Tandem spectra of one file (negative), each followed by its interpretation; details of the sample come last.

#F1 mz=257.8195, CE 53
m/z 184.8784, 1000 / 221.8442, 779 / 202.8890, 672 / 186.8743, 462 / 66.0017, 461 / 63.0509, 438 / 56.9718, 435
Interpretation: Likely inorganic or metal-containing ion. Observed at 1939 s.

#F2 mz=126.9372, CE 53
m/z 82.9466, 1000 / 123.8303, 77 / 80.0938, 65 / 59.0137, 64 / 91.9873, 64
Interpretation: Likely inorganic or metal-containing ion. A better scan would help confirm this. Observed at 1942 s.

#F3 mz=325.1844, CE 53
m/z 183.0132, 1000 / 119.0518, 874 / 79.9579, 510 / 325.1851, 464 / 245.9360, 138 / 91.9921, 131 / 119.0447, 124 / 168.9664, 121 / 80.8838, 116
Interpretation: Ion C18H29O3S-, likely [M-H]- of C18H30O3S; structure open. A better scan would help confirm this. Observed at 1942 s.
Chance of each structure for C18H30O3S [M-H]-: 4-dodecan-3-ylbenzenesulfonic acid, CCCCCCCCCC(CC)c1ccc(S(=O)(=O)O)cc1: 0.06 | 4-dodecan-5-ylbenzenesulfonic acid, CCCCCCCC(CCCC)c1ccc(S(=O)(=O)O)cc1: 0.03 | 4-dodecan-2-ylbenzenesulfonic acid, CCCCCCCCCCC(C)c1ccc(S(=O)(=O)O)cc1: 0.03 | 4-dodecan-4-ylbenzenesulfonic acid, CCCCCCCCC(CCC)c1ccc(S(=O)(=O)O)cc1: 0.03 | 4-dodecan-6-ylbenzenesulfonic acid, CCCCCCC(CCCCC)c1ccc(S(=O)(=O)O)cc1: 0.03 | something else: 0.82
Peak assignments: 325.1851 = C18H29O3S- precursor | 183.0132 = C8H7O3S- (loss of C10H22)

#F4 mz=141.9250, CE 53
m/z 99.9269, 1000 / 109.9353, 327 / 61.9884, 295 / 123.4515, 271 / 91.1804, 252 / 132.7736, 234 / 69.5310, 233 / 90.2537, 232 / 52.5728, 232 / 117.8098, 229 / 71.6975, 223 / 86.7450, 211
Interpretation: Likely inorganic or metal-containing ion. A better scan would help confirm this. Observed at 1942 s.

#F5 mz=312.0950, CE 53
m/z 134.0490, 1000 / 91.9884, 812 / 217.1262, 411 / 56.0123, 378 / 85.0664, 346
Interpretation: [M+HCOO]- of C10H13N5O4; a weak lead is Adenosine, Nc1ncnc2c1ncn2C1OC(CO)C(O)C1O or something close to it. Observed at 1943 s.
Chance of each structure for C10H13N5O4 [M+HCOO]-: Adenosine, Nc1ncnc2c1ncn2C1OC(CO)C(O)C1O: 0.41 | something else: 0.59
Peak assignments: 134.0490 = C7H6N2O-• | 85.0664 = C5H9O-

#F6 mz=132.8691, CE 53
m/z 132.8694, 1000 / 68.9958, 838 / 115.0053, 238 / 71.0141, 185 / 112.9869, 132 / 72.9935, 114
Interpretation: Unknown. The spectrum may be mixed. Observed at 1945 s.

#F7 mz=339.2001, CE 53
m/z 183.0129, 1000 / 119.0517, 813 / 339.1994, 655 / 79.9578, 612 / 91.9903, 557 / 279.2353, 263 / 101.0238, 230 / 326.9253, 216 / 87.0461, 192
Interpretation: Ion formula probably C19H31O3S-. Observed at 1946 s.
Peak assignments: 339.1994 = C19H31O3S- precursor | 183.0129 = C8H7O3S- (loss of C11H24) | 101.0238 = C4H5O3- | 87.0461 = C4H7O2-

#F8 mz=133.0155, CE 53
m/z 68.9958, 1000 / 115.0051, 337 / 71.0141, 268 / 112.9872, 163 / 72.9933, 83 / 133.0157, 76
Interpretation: Mass differences fit H2O to 115.0051. Fragments with one fitting formula: 72.9933 C2HO3-, 71.0141 C3H3O2-. The spectrum may be mixed. Observed at 1949 s.

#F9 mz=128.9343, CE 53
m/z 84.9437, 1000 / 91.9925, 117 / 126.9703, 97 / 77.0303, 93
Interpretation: Likely inorganic or metal-containing ion. Observed at 1949 s.

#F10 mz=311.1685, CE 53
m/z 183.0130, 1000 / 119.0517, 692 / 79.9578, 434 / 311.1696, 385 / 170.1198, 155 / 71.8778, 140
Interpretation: [M-H]- of C17H28O3S; probably C11-LAS, CCCCCCC(CCCC)c1ccc(S(=O)(=O)O)cc1 or a near isomer. Likely class: Benzene and substituted derivatives. Observed at 1949 s.
Chance of each structure for C17H28O3S [M-H]-: 4-undecan-3-ylbenzenesulfonic acid, CCCCCCCCC(CC)c1ccc(S(=O)(=O)O)cc1: 0.30 | C11-LAS, CCCCCCC(CCCC)c1ccc(S(=O)(=O)O)cc1: 0.14 | 4-undecan-6-ylbenzenesulfonic acid, CCCCCC(CCCCC)c1ccc(S(=O)(=O)O)cc1: 0.05 | 4-undecan-2-ylbenzenesulfonic acid, CCCCCCCCCC(C)c1ccc(S(=O)(=O)O)cc1: 0.04 | something else: 0.47
Peak assignments: 311.1696 = C17H27O3S- precursor | 183.0130 = C8H7O3S- (loss of C9H20)

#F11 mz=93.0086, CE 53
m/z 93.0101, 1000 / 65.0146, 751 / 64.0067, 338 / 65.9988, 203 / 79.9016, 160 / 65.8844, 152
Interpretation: Mass differences fit HCN to 65.9988, CO to 65.0146. Observed at 1952 s.

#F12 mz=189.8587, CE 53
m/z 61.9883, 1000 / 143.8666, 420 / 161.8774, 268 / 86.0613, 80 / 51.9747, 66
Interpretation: Likely inorganic or metal-containing ion. A better scan would help confirm this. Observed at 1952 s.

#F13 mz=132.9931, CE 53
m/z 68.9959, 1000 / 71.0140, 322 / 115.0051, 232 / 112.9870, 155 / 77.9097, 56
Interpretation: Fragments with one fitting formula: 71.0140 C3H3O2-. The spectrum may be mixed. Observed at 1955 s.

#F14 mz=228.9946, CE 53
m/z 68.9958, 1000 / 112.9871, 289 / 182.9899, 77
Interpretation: Ion formula probably C4H3F6O4-. Observed at 1958 s.
Peak assignments: 68.9958 = CF3- (loss of C3H3F3O4)

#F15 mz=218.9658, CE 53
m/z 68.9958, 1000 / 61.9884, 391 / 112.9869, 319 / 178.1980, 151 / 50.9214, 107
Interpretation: Ion formula probably C3H2ClF6O2-. A better scan would help confirm this. Observed at 1958 s.
Peak assignments: 68.9958 = CF3- (loss of C2H2ClF3O2)

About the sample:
Species: Mus musculus
Instrument: Thermo Q Exactive Orbitrap
Study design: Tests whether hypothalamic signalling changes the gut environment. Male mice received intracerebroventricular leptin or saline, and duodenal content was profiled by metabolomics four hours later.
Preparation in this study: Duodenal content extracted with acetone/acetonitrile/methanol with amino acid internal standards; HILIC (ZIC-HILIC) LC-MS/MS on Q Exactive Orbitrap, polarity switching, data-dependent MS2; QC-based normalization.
Time: 4 h after injection
Treatment: vehicle (saline)
Material: duodenum intestinal content
Run details: sample source: Intestinal content
Data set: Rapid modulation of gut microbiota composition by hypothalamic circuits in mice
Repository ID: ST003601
